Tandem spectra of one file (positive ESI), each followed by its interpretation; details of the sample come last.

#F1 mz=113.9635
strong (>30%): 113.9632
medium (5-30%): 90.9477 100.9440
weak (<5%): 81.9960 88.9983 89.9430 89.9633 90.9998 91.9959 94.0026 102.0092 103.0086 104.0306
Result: Reads as inorganic or metal-containing ion. Confidence 0.80. Observed at 894 s.

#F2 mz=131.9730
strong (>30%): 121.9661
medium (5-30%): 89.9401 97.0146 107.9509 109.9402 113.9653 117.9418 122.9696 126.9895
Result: Reads as iron adduct ion (FeC2H6NO2+). Confidence 0.97. Observed at 895 s.

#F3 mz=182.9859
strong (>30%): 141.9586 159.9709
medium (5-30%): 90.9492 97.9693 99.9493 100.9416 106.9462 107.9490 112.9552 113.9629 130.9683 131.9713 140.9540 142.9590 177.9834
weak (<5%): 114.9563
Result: Reads as inorganic or metal-containing ion. Confidence 0.80. Observed at 893 s.

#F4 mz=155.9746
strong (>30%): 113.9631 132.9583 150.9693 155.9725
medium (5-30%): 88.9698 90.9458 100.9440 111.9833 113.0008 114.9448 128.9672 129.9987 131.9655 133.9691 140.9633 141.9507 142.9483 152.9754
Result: Reads as inorganic or metal-containing ion. Confidence 0.80. Observed at 895 s.

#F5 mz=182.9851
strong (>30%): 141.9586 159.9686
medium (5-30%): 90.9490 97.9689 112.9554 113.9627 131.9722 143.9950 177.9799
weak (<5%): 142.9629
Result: Reads as inorganic or metal-containing ion. Confidence 0.80. Observed at 896 s.

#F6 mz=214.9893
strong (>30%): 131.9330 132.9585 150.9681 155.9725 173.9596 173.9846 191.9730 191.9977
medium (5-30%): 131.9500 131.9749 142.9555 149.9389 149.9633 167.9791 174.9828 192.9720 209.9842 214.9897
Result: Reads as inorganic or metal-containing ion. This scan alone may not settle the call. Confidence 0.74. Observed at 894 s.

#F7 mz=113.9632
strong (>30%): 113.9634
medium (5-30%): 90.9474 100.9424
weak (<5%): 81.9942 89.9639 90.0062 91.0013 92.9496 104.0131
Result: Reads as inorganic or metal-containing ion. Confidence 0.80. Observed at 896 s.

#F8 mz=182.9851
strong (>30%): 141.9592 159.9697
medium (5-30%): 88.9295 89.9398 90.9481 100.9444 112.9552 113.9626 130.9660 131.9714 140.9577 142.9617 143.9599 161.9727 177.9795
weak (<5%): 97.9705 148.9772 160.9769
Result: Reads as inorganic or metal-containing ion. Confidence 0.80. Observed at 895 s.

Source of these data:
Source: Citrus sinensis
Acquired on: maXis 4G
Study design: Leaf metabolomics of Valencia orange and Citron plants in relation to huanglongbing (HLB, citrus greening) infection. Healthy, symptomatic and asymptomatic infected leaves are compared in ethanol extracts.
Strain: Valencia orange
Material: leaf
Extract: ethanol
Data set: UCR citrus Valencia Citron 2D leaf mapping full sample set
